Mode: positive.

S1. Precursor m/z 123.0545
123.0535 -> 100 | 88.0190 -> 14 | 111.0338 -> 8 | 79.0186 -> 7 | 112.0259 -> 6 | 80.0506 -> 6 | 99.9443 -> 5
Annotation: C6H7N2O+; most likely C6H6N2O as [M+H]+. No structure assigned. RT = 8.4 min

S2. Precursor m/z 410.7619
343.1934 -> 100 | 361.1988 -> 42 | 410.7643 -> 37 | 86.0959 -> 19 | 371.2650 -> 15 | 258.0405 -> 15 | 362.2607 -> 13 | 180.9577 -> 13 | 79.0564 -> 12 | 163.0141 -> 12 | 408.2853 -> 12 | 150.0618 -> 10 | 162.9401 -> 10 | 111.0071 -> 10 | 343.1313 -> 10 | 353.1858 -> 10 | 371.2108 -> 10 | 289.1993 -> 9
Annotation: Fragments with one fitting formula: 111.0071 C5H3O3+, 86.0959 C5H12N+. No formula scored well. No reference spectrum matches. RT = 9.3 min

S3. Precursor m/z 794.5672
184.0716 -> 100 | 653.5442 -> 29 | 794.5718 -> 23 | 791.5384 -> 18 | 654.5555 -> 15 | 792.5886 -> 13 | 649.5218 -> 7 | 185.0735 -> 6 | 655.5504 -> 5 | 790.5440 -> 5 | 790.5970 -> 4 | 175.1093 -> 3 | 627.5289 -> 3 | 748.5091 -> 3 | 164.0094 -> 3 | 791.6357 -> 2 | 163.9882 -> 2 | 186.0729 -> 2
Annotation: The ion is C45H81NO8P+. A better scan would help confirm this. RT = 11.5 min.
Annotated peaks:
- 184.0716 = C5H15NO4P+
- 654.5555 = C39H77NO4P+
- 794.5718 = precursor

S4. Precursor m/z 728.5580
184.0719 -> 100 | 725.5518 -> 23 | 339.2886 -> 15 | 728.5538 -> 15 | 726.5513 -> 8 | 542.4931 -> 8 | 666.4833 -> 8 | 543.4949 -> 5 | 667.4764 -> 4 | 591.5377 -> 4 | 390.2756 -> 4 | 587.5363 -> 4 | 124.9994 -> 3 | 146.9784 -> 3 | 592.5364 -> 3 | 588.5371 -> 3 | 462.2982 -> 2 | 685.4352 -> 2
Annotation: C41H79NO7P+; most likely C41H78NO7P as [M+H]+. No structure assigned. Likely class: Glycerophospholipids. RT = 12.9 min.
Annotated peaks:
- 184.0719 = C5H15NO4P+
- 339.2886 = C21H39O3+
- 542.4931 = C36H64NO2+
- 666.4833 = C38H69NO6P+ loss of C3H10O
- 728.5538 = precursor

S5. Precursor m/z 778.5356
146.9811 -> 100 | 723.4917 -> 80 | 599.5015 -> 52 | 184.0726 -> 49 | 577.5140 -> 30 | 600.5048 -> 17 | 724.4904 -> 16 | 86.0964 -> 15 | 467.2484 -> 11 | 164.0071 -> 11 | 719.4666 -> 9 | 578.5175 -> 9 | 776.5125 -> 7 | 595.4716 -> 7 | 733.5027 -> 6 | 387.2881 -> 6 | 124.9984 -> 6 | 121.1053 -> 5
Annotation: Probably PC 34:3, C42H78NO8P, as [M+Na]+. This ion alone may not settle the call. RT = 13.1 min.
Annotated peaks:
- 86.0964 = C5H12N+
- 146.9811 = C2H5NaO4P+
- 164.0071 = C2H8NNaO4P+

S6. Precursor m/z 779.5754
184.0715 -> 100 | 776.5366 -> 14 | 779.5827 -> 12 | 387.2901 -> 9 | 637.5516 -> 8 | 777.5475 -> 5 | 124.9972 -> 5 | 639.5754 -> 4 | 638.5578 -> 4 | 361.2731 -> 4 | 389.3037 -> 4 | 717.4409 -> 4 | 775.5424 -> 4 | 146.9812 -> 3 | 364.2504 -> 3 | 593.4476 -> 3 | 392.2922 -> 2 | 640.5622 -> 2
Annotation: Tentative composition C45H81NO7P+. The selected precursor is its M+1 isotope peak. RT = 12.4 min

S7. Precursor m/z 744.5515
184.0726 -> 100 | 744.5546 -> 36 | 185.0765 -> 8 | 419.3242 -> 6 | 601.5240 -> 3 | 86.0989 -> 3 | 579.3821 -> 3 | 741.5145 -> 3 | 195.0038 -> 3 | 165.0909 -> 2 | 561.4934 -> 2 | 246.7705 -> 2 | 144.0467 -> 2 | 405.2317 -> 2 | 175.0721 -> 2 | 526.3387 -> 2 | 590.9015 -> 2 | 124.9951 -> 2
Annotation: Tentative composition C41H79NO8P+. RT = 8.9 min.
Annotated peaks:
- 184.0726 = C5H15NO4P+
- 419.3242 = C23H48O4P+
- 744.5546 = precursor

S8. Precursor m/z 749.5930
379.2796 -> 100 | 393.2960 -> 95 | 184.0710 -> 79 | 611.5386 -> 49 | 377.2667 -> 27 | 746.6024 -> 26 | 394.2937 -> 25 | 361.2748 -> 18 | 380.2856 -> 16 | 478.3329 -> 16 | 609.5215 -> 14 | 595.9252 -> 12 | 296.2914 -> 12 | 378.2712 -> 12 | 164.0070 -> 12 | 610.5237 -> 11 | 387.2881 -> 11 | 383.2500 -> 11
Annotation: No formula scored well. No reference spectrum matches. RT = 10.2 min

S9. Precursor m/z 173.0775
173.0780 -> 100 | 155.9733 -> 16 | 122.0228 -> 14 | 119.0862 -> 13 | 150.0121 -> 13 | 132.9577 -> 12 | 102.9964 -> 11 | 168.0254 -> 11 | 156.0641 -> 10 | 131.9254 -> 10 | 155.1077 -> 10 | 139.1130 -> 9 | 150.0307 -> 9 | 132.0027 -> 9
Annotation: Tentative composition C6H14NaO4+. This spectrum alone may not be enough to confirm it. RT = 4.4 min

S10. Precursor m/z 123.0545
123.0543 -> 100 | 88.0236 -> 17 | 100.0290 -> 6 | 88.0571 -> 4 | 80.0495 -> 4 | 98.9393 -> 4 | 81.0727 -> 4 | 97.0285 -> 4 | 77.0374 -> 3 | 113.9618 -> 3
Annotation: Tentative composition C6H7N2O+. RT = 6.4 min

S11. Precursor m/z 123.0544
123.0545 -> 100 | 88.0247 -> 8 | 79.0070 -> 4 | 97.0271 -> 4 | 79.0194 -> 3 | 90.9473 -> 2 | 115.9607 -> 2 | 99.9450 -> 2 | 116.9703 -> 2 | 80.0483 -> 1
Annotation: Tentative composition C6H7N2O+. A better scan would help confirm this. RT = 7.2 min

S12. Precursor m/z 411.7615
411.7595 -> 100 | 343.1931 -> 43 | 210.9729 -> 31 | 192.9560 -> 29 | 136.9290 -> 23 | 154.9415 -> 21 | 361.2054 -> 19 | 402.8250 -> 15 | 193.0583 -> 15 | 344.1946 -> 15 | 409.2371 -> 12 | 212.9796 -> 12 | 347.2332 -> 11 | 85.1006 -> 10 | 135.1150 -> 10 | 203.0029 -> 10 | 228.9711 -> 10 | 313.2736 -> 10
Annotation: Fragments with one fitting formula: 85.1006 C6H13+. No formula scored well. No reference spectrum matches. RT = 8.4 min

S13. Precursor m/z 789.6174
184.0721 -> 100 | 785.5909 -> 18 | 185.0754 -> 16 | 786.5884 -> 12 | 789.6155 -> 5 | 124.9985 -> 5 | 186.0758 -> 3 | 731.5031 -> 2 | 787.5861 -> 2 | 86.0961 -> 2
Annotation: A weak lead: PC 36:1, C44H86NO8P, [M+H]+. The selected precursor is its M+1 isotope peak. RT = 12.2 min

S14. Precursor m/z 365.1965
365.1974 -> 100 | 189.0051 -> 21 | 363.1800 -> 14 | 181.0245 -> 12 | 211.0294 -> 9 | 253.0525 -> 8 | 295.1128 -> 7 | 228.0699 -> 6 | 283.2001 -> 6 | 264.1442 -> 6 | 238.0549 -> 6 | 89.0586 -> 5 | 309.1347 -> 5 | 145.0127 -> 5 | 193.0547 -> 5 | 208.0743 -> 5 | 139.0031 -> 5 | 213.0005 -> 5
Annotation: Mass differences fit C4H8 to 309.1347. Fragments with one fitting formula: 89.0586 C4H9O2+. No formula scored well. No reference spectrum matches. RT = 10.7 min

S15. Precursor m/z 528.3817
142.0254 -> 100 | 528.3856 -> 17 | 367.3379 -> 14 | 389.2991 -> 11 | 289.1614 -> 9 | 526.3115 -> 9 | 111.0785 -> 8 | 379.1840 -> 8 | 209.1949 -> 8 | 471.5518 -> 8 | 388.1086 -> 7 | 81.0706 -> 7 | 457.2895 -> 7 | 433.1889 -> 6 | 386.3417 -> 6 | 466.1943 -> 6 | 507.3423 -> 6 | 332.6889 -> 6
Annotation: Fragments with one fitting formula: 81.0706 C6H9+. No formula scored well. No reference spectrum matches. RT = 6.6 min

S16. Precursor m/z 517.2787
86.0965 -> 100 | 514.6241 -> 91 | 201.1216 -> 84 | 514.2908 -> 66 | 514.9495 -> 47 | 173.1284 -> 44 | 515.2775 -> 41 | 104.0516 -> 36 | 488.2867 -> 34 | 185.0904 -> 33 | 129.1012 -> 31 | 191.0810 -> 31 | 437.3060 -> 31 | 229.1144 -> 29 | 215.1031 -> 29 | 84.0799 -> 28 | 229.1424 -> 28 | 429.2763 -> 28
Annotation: Fragments with one fitting formula: 86.0965 C5H12N+, 84.0799 C5H10N+. No formula scored well. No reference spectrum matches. RT = 3.4 min

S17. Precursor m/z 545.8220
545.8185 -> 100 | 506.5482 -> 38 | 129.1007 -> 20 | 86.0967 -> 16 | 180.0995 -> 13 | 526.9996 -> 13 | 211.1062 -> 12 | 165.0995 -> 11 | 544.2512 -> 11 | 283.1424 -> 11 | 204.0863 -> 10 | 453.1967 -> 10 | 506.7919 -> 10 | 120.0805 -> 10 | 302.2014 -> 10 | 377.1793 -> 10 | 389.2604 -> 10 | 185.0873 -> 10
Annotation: Fragments with one fitting formula: 120.0805 C8H10N+, 86.0967 C5H12N+. No formula scored well. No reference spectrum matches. RT = 3.8 min

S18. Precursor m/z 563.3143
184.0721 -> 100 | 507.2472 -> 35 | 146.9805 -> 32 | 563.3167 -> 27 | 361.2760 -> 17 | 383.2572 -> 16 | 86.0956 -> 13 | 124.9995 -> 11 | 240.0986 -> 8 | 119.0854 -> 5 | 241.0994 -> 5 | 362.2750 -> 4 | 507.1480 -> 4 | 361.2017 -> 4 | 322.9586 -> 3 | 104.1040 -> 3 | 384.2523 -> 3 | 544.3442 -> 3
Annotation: Fragments with one fitting formula: 119.0854 C9H11+, 86.0956 C5H12N+. No formula scored well. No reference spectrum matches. RT = 7.2 min

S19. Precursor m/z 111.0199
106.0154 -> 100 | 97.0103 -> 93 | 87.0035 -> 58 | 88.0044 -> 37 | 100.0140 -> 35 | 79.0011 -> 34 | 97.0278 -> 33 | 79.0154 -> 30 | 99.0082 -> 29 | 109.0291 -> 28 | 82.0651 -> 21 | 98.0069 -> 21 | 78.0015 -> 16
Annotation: No formula scored well. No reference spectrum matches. RT = 10.7 min

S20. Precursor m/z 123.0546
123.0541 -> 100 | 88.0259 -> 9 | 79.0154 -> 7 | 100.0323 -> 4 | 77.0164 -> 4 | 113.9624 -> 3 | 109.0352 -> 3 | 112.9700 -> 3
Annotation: Tentative composition C6H7N2O+. A better scan would help confirm this. RT = 4.8 min

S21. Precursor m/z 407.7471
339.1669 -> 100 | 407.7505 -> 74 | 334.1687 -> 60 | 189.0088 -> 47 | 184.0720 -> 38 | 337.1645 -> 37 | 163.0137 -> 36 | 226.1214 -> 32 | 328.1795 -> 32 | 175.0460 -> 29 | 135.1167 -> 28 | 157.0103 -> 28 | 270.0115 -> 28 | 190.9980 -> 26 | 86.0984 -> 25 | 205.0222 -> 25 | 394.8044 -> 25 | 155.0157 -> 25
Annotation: Fragments with one fitting formula: 135.1167 C10H15+. No formula scored well. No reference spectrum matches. RT = 11.0 min

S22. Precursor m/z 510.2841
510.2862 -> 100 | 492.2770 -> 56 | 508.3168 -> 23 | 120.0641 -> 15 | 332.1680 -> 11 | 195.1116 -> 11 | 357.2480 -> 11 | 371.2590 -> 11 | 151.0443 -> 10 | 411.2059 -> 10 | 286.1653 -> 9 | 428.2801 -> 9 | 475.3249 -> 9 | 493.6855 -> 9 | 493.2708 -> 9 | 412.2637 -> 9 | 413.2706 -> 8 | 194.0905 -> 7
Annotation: Fragments with one fitting formula: 120.0641 C4H10NO3+. No formula scored well. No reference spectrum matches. RT = 4.4 min

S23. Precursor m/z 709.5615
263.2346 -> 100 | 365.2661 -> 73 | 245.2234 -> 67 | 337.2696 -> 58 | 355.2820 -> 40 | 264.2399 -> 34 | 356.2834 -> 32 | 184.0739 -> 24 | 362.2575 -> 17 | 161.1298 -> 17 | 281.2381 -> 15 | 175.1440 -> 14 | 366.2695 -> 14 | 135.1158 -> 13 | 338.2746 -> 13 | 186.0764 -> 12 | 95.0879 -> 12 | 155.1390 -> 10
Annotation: Tentative composition C42H77O8+. Some main peaks are unassigned, so the spectrum may be mixed. RT = 9.2 min

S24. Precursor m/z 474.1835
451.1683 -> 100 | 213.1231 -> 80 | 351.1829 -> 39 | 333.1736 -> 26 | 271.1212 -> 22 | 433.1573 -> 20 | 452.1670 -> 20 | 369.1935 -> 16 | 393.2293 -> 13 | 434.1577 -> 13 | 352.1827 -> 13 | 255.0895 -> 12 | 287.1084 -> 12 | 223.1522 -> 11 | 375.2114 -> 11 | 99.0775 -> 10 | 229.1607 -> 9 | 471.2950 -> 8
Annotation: No formula scored well. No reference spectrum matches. RT = 4.2 min

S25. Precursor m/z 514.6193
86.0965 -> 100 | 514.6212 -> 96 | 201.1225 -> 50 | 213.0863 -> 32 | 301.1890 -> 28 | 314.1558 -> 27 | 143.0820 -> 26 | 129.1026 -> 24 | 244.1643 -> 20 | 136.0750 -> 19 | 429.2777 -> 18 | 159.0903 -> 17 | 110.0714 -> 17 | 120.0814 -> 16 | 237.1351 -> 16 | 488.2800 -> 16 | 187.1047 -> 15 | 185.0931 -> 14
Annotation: Fragments with one fitting formula: 129.1026 C6H13N2O+, 120.0814 C8H10N+, 86.0965 C5H12N+. No formula scored well. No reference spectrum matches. RT = 3.4 min

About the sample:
Organism or sample type: Mus musculus
Instrument: maXis
Preparation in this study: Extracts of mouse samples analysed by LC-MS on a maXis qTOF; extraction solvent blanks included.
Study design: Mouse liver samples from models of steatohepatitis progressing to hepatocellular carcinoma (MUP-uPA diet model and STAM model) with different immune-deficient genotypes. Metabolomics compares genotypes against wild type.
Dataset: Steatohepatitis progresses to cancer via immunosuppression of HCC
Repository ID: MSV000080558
